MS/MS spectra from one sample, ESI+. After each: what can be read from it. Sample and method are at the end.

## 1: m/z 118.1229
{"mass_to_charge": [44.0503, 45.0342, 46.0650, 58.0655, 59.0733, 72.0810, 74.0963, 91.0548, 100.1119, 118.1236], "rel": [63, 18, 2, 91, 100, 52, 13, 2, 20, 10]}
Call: Likely N,N-Diethylethanolamine, CCN(CC)CCO (C6H15NO, [M+H]+). Class: Organonitrogen compounds. RT = 980 s.
Peak assignments: 44.0503 C2H6N+ loss of C4H10O; 45.0342 C2H5O+ loss of C4H11N; 58.0655 C3H8N+ loss of C3H8O; 72.0810 C4H10N+ loss of C2H6O; 74.0963 C4H12N+ loss of C2H4O; 100.1119 C6H14N+ loss of H2O; 118.1236 C6H16NO+ (precursor)
Chance of each structure for C6H15NO [M+H]+: N,N-Diethylethanolamine, CCN(CC)CCO, p=80%; something else, p=20%

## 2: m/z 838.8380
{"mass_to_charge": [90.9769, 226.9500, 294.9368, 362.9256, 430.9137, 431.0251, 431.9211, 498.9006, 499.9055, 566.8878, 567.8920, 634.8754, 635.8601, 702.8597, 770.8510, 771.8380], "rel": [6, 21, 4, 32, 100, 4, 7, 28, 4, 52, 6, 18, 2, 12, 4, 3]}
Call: Reads as salt cluster ion (C12H8O20F6Na11+). RT = 982 s

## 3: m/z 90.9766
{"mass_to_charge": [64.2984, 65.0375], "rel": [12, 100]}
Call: Reads as inorganic or metal-containing ion. This scan alone may not settle the call. RT = 982 s

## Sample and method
Species: Homo sapiens
Mass spectrometer: 6545 Q-TOF LC/MS
Study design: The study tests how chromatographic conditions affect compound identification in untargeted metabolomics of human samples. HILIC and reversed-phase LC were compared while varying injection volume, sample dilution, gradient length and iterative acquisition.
This injection: dose: 8 uL injection
Title: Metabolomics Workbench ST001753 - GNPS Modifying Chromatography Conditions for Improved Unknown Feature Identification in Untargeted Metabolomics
Tags: GNPS
Accession: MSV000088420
